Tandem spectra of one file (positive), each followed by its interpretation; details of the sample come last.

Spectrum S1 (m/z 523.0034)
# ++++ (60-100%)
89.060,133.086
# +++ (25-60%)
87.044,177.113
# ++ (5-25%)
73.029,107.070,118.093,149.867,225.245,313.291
By mass alone: 107.070 C4H11O3+, 89.060 C4H9O2+, 87.044 C4H7O2+, 73.029 C3H5O2+. Often a marker: 89.060 (polyethylene glycol unit); isomers are possible. Eluted at 0.9 min. Collision energy 35.

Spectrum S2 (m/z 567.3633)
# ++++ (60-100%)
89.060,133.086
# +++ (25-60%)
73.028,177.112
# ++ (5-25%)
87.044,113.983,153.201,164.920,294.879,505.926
By mass alone: 89.060 C4H9O2+, 87.044 C4H7O2+, 73.028 C3H5O2+. Often a marker: 89.060 (polyethylene glycol unit); isomers are possible. Tentative formulas, best first: C28H52N2NaO8+ (64% of fragment height). The spectrum may be mixed. Eluted at 0.9 min. Collision energy 35.

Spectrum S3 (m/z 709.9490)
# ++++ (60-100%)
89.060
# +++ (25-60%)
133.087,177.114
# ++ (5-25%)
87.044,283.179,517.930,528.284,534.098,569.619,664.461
By mass alone: 89.060 C4H9O2+, 87.044 C4H7O2+. Often a marker: 89.060 (polyethylene glycol unit); isomers are possible. The spectrum may be mixed. Eluted at 0.9 min. Collision energy 35.

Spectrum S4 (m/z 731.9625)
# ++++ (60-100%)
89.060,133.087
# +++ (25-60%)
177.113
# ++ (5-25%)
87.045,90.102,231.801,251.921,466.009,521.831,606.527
By mass alone: 89.060 C4H9O2+, 87.045 C4H7O2+. Often a marker: 89.060 (polyethylene glycol unit); isomers are possible. The spectrum may be mixed. Eluted at 0.9 min. Collision energy 35.

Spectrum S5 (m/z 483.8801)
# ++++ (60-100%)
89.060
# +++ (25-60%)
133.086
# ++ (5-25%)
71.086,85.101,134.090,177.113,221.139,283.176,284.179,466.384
By mass alone: 89.060 C4H9O2+, 85.101 C6H13+, 71.086 C5H11+. Often a marker: 89.060 (polyethylene glycol unit); isomers are possible. The spectrum may be mixed. Eluted at 0.9 min. Collision energy 35.

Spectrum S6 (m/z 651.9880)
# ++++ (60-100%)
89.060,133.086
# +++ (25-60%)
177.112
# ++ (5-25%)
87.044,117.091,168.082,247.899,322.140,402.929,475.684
By mass alone: 117.091 C6H13O2+, 89.060 C4H9O2+, 87.044 C4H7O2+. Often a marker: 89.060 (polyethylene glycol unit); isomers are possible. The spectrum may be mixed. Eluted at 0.9 min. Collision energy 35.

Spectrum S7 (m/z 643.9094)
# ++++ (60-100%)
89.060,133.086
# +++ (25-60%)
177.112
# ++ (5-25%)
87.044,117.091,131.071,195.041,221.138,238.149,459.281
By mass alone: 131.071 C6H11O3+, 117.091 C6H13O2+, 89.060 C4H9O2+, 87.044 C4H7O2+. Often a marker: 89.060 (polyethylene glycol unit); isomers are possible. The spectrum may be mixed. Eluted at 0.9 min. Collision energy 35.

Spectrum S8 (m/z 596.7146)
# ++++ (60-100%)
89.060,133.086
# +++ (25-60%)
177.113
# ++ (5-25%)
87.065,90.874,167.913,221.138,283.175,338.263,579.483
By mass alone: 89.060 C4H9O2+. Often a marker: 89.060 (polyethylene glycol unit); isomers are possible. Eluted at 0.9 min. Collision energy 35.

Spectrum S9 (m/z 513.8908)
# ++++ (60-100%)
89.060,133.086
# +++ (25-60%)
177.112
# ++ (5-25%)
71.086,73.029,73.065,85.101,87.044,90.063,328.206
By mass alone: 89.060 C4H9O2+, 87.044 C4H7O2+, 85.101 C6H13+, 73.065 C4H9O+, 73.029 C3H5O2+, 71.086 C5H11+. Often a marker: 89.060 (polyethylene glycol unit); isomers are possible. The spectrum may be mixed. Eluted at 0.9 min. Collision energy 35.

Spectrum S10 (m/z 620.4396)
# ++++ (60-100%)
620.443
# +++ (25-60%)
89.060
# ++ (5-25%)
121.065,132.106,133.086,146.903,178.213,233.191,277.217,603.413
Mass differences fit NH3 to 603.413. By mass alone: 121.065 C8H9O+, 89.060 C4H9O2+. Often a marker: 89.060 (polyethylene glycol unit); isomers are possible. Eluted at 0.9 min. Collision energy 35.

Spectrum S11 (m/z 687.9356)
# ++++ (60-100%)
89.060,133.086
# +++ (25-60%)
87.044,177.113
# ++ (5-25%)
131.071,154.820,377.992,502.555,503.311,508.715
By mass alone: 131.071 C6H11O3+, 89.060 C4H9O2+, 87.044 C4H7O2+. Often a marker: 89.060 (polyethylene glycol unit); isomers are possible. The spectrum may be mixed. Eluted at 0.9 min. Collision energy 35.

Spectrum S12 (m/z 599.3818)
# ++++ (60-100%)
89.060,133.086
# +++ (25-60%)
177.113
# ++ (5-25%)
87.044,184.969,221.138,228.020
By mass alone: 89.060 C4H9O2+, 87.044 C4H7O2+. Often a marker: 89.060 (polyethylene glycol unit); isomers are possible. Eluted at 0.9 min. Collision energy 35.

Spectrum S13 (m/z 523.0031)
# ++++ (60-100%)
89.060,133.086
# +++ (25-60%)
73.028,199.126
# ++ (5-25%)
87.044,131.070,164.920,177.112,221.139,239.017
By mass alone: 131.070 C6H11O3+, 89.060 C4H9O2+, 87.044 C4H7O2+, 73.028 C3H5O2+. Often a marker: 89.060 (polyethylene glycol unit); isomers are possible. Eluted at 0.9 min. Collision energy 35.

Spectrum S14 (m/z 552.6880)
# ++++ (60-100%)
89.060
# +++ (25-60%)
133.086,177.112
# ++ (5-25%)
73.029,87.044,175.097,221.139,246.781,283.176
By mass alone: 89.060 C4H9O2+, 87.044 C4H7O2+, 73.029 C3H5O2+. Often a marker: 89.060 (polyethylene glycol unit); isomers are possible. The spectrum may be mixed. Eluted at 0.9 min. Collision energy 35.

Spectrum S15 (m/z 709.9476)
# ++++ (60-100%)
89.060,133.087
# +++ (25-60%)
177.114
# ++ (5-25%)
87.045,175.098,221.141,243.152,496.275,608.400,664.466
By mass alone: 89.060 C4H9O2+, 87.045 C4H7O2+. Often a marker: 89.060 (polyethylene glycol unit); isomers are possible. The spectrum may be mixed. Eluted at 0.9 min. Collision energy 35.

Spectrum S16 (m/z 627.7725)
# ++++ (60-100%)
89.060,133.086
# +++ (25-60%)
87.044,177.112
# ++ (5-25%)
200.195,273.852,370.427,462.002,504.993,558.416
By mass alone: 89.060 C4H9O2+, 87.044 C4H7O2+. Often a marker: 89.060 (polyethylene glycol unit); isomers are possible. The spectrum may be mixed. Eluted at 0.9 min. Collision energy 35.

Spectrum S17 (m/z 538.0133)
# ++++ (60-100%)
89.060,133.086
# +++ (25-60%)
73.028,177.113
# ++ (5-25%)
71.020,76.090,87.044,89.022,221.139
By mass alone: 89.060 C4H9O2+, 87.044 C4H7O2+, 73.028 C3H5O2+. Often a marker: 89.060 (polyethylene glycol unit); isomers are possible. The spectrum may be mixed. Eluted at 0.9 min. Collision energy 35.

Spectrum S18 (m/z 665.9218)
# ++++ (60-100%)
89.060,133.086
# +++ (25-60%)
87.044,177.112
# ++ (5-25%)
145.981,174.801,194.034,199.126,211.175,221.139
By mass alone: 89.060 C4H9O2+, 87.044 C4H7O2+. Often a marker: 89.060 (polyethylene glycol unit); isomers are possible. The spectrum may be mixed. Eluted at 0.9 min. Collision energy 35.

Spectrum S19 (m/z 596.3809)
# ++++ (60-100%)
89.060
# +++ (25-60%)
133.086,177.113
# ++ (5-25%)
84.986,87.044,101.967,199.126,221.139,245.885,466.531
Best ion formula, uncertain: C32H54NO9+. This spectrum alone may not be enough to confirm it. Confidence 0.83. Eluted at 0.9 min. Collision energy 35.
Peak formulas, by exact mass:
87.044: C4H7O2+

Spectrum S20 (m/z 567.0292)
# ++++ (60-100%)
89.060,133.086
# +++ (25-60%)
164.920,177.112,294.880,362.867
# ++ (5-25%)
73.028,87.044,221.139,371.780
Likely inorganic or metal-containing ion. A better scan would help confirm this. Confidence 0.78. The spectrum may be mixed. Eluted at 0.9 min. Collision energy 35.

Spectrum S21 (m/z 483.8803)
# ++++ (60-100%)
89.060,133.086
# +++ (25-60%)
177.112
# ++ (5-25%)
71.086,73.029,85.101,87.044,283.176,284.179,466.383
By mass alone: 89.060 C4H9O2+, 87.044 C4H7O2+, 85.101 C6H13+, 73.029 C3H5O2+, 71.086 C5H11+. Often a marker: 89.060 (polyethylene glycol unit); isomers are possible. The spectrum may be mixed. Eluted at 0.8 min. Collision energy 35.

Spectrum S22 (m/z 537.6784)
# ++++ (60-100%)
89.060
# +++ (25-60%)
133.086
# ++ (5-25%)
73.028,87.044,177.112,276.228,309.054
By mass alone: 89.060 C4H9O2+, 87.044 C4H7O2+, 73.028 C3H5O2+. Often a marker: 89.060 (polyethylene glycol unit); isomers are possible. Eluted at 0.9 min. Collision energy 35.

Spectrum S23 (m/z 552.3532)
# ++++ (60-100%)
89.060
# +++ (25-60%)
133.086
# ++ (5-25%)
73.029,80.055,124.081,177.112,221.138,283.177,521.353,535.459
Best ion formula, uncertain: C30H50NO8+. A better scan would help confirm this. Confidence 0.70. The spectrum may be mixed. Eluted at 0.9 min. Collision energy 35.
Peak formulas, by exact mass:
73.029: C3H5O2+

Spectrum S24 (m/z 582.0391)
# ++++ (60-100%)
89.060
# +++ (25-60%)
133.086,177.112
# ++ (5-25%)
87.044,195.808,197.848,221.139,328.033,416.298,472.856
By mass alone: 89.060 C4H9O2+, 87.044 C4H7O2+. Often a marker: 89.060 (polyethylene glycol unit); isomers are possible. The spectrum may be mixed. Eluted at 0.9 min. Collision energy 35.

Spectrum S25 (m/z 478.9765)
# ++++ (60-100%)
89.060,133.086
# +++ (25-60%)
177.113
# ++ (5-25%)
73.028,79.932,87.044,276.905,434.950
By mass alone: 89.060 C4H9O2+, 87.044 C4H7O2+, 73.028 C3H5O2+. Often a marker: 89.060 (polyethylene glycol unit); isomers are possible. The spectrum may be mixed. Eluted at 0.9 min. Collision energy 35.

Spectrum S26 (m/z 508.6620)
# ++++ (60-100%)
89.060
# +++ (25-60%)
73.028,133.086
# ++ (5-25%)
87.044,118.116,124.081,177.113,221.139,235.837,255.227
By mass alone: 89.060 C4H9O2+, 87.044 C4H7O2+, 73.028 C3H5O2+. Often a marker: 89.060 (polyethylene glycol unit); isomers are possible. The spectrum may be mixed. Eluted at 0.9 min. Collision energy 35.

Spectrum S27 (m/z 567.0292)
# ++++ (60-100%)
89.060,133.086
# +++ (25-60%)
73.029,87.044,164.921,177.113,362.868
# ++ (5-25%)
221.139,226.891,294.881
Likely inorganic or metal-containing ion. A better scan would help confirm this. Confidence 0.78. The spectrum may be mixed. Eluted at 0.9 min. Collision energy 35.

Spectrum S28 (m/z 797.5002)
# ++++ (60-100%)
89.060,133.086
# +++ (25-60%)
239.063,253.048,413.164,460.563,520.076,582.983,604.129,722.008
By mass alone: 89.060 C4H9O2+. Often a marker: 89.060 (polyethylene glycol unit); isomers are possible. The spectrum may be mixed. Eluted at 0.9 min. Collision energy 35.

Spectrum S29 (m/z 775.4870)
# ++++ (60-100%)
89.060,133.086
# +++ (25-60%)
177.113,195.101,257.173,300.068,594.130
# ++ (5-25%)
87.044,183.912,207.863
By mass alone: 89.060 C4H9O2+, 87.044 C4H7O2+. Often a marker: 89.060 (polyethylene glycol unit); isomers are possible. Eluted at 0.9 min. Collision energy 35.

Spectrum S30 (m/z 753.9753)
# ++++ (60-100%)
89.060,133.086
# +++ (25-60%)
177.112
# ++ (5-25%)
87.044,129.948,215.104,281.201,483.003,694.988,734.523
By mass alone: 89.060 C4H9O2+, 87.044 C4H7O2+. Often a marker: 89.060 (polyethylene glycol unit); isomers are possible. Eluted at 0.9 min. Collision energy 35.

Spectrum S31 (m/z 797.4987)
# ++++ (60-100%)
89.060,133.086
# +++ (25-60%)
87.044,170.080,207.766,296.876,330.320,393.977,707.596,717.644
Best ion formula, uncertain: C36H79O14P2+. This spectrum alone may not be enough to confirm it. Much of the strong signal is not assigned to this ion. Eluted at 0.9 min. Collision energy 35.

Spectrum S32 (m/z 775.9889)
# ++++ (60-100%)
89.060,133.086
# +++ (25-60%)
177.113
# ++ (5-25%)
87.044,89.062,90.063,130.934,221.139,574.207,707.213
By mass alone: 89.060 C4H9O2+, 87.044 C4H7O2+. Often a marker: 89.060 (polyethylene glycol unit); isomers are possible. The spectrum may be mixed. Eluted at 0.9 min. Collision energy 35.

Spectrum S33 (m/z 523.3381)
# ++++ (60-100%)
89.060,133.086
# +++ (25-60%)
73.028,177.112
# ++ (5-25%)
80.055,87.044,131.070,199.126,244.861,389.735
By mass alone: 131.070 C6H11O3+, 89.060 C4H9O2+, 87.044 C4H7O2+, 73.028 C3H5O2+. Often a marker: 89.060 (polyethylene glycol unit); isomers are possible. Tentative formulas, best first: C28H47N2O7+ (74% of fragment height). The spectrum may be mixed. Eluted at 0.9 min. Collision energy 35.

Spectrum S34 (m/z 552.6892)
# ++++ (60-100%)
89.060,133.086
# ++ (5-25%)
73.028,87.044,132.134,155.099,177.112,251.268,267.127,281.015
By mass alone: 89.060 C4H9O2+, 87.044 C4H7O2+, 73.028 C3H5O2+. Often a marker: 89.060 (polyethylene glycol unit); isomers are possible. The spectrum may be mixed. Eluted at 0.9 min. Collision energy 35.

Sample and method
Species: Homo sapiens
Instrument: Obitrap ID-X Tribrid
Clinical group: deceased body donor
Material: tibial bone
Method: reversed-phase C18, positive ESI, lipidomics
Time: 2-10 days (fresh, pre-placement)
Decomposition stage: Fresh
Data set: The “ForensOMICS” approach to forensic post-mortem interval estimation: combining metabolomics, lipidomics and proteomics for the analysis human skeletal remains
